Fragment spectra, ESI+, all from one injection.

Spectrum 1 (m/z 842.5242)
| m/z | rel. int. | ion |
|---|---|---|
| 275.200 | 39 | C18H27O2+ |
| 109.065 | 32 | C7H9O+ |
| 105.070 | 26 | C8H9+ |
| 95.086 | 25 | C7H11+ |
| 93.070 | 30 | C7H9+ |
| 91.055 | 48 | C7H7+ |
| 81.070 | 100 | C6H9+ |
| 79.055 | 59 | C6H7+ |
| 71.050 | 30 | C4H7O+ |
| 67.055 | 42 | C5H7+ |
Likely formula C44H72O14 ([M+NH4]+, ion C44H76NO14+). This ion alone may not settle the call. (p = 0.72). RT 16.0 min.

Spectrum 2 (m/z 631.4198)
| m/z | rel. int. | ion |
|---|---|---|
| 109.065 | 39 | C7H9O+ |
| 105.070 | 19 | C8H9+ |
| 95.086 | 17 | C7H11+ |
| 95.050 | 17 | C6H7O+ |
| 93.070 | 21 | C7H9+ |
| 91.055 | 34 | C7H7+ |
| 81.070 | 100 | C6H9+ |
| 79.055 | 62 | C6H7+ |
| 67.055 | 32 | C5H7+ |
| 55.055 | 20 | C4H7+ |
Tentative composition C37H59O8+. (p = 0.78). RT 16.0 min.

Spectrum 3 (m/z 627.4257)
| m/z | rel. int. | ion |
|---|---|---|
| 275.200 | 21 | C18H27O2+ |
| 109.065 | 32 | C7H9O+ |
| 105.070 | 23 | C8H9+ |
| 95.086 | 22 | C7H11+ |
| 93.070 | 25 | C7H9+ |
| 91.055 | 38 | C7H7+ |
| 81.070 | 100 | C6H9+ |
| 79.055 | 66 | C6H7+ |
| 71.050 | 38 | C4H7O+ |
| 67.055 | 40 | C5H7+ |
Tentative composition C38H59O7+. This ion alone may not settle the call. (p = 0.72). RT 16.0 min.

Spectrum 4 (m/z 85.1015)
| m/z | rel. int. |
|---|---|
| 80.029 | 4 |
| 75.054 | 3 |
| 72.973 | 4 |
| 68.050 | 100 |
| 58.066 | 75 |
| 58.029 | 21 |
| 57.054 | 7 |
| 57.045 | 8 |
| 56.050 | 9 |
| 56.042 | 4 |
Not annotated. RT 16.0 min.

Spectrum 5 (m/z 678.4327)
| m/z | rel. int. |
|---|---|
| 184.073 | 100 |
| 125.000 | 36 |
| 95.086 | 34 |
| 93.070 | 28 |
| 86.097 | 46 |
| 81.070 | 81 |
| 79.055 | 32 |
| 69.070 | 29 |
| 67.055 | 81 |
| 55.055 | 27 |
Candidate ion formulas, none certain: C34H65NO10P+ (score 0.69, explains 92%); C39H61NNaO7+ (score 0.08, explains 96%). Under C34H65NO10P+: fragments: 184.073 C5H15NO4P+, 125.000 C2H6O4P+, 95.086 C7H11+, 93.070 C7H9+, 86.097 C5H12N+, 81.070 C6H9+, 79.055 C6H7+, 69.070 C5H9+, 67.055 C5H7+, 55.055 C4H7+. RT 16.1 min.

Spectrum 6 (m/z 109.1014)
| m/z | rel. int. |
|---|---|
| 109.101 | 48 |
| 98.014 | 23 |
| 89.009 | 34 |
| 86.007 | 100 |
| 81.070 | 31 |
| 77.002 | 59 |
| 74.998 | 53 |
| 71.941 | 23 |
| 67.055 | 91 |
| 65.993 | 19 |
Composition C8H13+; not identified further. May be an in-source fragment. Much of the strong signal is not assigned to this ion. RT 16.1 min.

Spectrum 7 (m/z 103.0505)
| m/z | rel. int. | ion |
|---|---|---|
| 103.051 | 8 | precursor |
| 100.025 | 62 |  |
| 86.097 | 7 |  |
| 82.014 | 12 |  |
| 80.035 | 20 |  |
| 71.030 | 10 |  |
| 61.048 | 17 |  |
| 61.040 | 21 |  |
| 60.045 | 85 | C2H6NO+ (HNCO lost) |
| 59.061 | 100 | C2H7N2+ (CO2 lost) |
Likely formula C3H6N2O2 ([M+H]+, ion C3H7N2O2+). (p = 0.84). RT 16.1 min.
Candidates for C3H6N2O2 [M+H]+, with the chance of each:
Cycloserine, NC1CONC1=O: 0.35
3-Amino-2-oxazolidone, NN1CCOC1=O: 0.05
other: 0.60

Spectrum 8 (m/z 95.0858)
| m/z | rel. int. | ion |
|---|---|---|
| 95.086 | 88 | precursor |
| 93.070 | 15 |  |
| 78.034 | 7 |  |
| 72.028 | 54 |  |
| 68.050 | 18 |  |
| 67.055 | 100 | C5H7+ (C2H4 lost) |
| 65.039 | 4 | C5H5+ (C2H6 lost) |
| 63.023 | 14 |  |
| 55.055 | 32 | C4H7+ (C3H4 lost) |
| 54.035 | 15 |  |
Tentative composition C7H11+. (p = 0.90). RT 16.1 min.

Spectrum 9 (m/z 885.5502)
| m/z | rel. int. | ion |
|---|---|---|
| 607.254 | 59 | C35H35N4O6+ |
| 606.247 | 24 | C35H34N4O6+• |
| 579.260 | 16 | C34H35N4O5+ |
| 547.233 | 100 | C33H31N4O4+ |
| 445.202 | 16 | C28H29O5+ |
| 431.186 | 19 |  |
| 419.222 | 14 | C27H31O4+ |
| 417.171 | 11 |  |
| 403.191 | 12 | C26H27O4+ |
| 389.175 | 10 | C25H25O4+ |
Tentatively Pheophytin-b, C=Cc1c(C)c2cc3nc(c4c5[nH]c(cc6nc(cc1[nH]2)C(C=O)=C6CC)c(C)c5C(=O)C4C(=O)OC)C(CCC(=O)OCC=C(C)CCCC(C)CCCC(C)CCCC(C)C)C3C or a related isomer (C55H72N4O6, [M+H]+). (p = 0.50). RT 16.1 min.
Candidates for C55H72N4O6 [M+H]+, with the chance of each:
Pheophytin-b, C=Cc1c(C)c2cc3nc(c4c5[nH]c(cc6nc(cc1[nH]2)C(C=O)=C6CC)c(C)c5C(=O)C4C(=O)OC)C(CCC(=O)OCC=C(C)CCCC(C)CCCC(C)CCCC(C)C)C3C: 0.50
other: 0.50

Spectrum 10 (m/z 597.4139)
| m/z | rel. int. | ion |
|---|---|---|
| 131.086 | 23 | C10H11+ |
| 121.101 | 24 | C9H13+ |
| 119.086 | 38 | C9H11+ |
| 105.070 | 48 | C8H9+ |
| 95.086 | 44 | C7H11+ |
| 93.070 | 58 | C7H9+ |
| 91.055 | 73 | C7H7+ |
| 81.070 | 86 | C6H9+ |
| 79.055 | 72 | C6H7+ |
| 67.055 | 100 | C5H7+ |
Tentative composition C37H57O6+. (p = 0.81). RT 16.1 min.

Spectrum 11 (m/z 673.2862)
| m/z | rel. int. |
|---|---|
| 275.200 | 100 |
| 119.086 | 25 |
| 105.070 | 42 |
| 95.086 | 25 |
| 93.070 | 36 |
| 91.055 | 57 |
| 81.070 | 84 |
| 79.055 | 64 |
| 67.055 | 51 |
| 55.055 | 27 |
Fragments with one fitting formula: 119.086 C9H11+, 105.070 C8H9+, 95.086 C7H11+, 93.070 C7H9+, 91.055 C7H7+, 81.070 C6H9+, 79.055 C6H7+, 67.055 C5H7+, 55.055 C4H7+. Commonly read as 91.055 (benzyl or tropylium), though other structures fit. RT 16.1 min.

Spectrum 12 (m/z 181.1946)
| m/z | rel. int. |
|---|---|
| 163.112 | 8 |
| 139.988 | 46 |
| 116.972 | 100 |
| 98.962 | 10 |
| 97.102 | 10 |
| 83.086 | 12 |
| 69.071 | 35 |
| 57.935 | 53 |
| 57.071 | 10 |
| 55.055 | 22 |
Fragments with one fitting formula: 97.102 C7H13+, 83.086 C6H11+, 69.071 C5H9+, 57.071 C4H9+, 55.055 C4H7+. RT 16.1 min.

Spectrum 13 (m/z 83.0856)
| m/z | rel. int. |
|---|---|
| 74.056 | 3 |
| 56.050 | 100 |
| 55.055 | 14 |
Tentative composition C6H11+. May be an in-source fragment. Much of the strong signal is not assigned to this ion. RT 16.2 min.

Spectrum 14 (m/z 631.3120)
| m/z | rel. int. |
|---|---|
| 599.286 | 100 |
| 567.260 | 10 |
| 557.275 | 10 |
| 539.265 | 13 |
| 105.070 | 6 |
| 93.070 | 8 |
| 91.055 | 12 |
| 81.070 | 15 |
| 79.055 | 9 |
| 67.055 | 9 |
Fragments with one fitting formula: 105.070 C8H9+, 93.070 C7H9+, 91.055 C7H7+, 81.070 C6H9+, 79.055 C6H7+, 67.055 C5H7+. Candidate ion formulas, none certain: C34H47O11+ (score 0.26, explains 97%). RT 16.2 min.

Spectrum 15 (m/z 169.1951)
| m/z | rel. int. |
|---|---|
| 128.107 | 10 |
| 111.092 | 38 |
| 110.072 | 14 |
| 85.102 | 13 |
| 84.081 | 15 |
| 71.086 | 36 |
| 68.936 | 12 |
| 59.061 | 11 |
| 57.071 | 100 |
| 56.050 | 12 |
Fragments with one fitting formula: 85.102 C6H13+, 71.086 C5H11+, 57.071 C4H9+. RT 16.2 min.

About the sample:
Sample origin: Arabidopsis thaliana
Mass spectrometer: Q Exactive
Material: leaves
Genotype: sulfotransferase 2a mutant
Time: 1 h after wounding
Method: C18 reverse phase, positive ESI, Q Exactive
Setting: far-red enriched light
Extract: methanol-water (1:1)
Treatment: wounding
Dataset: Athaliana WT mutant 0-6h positive mode
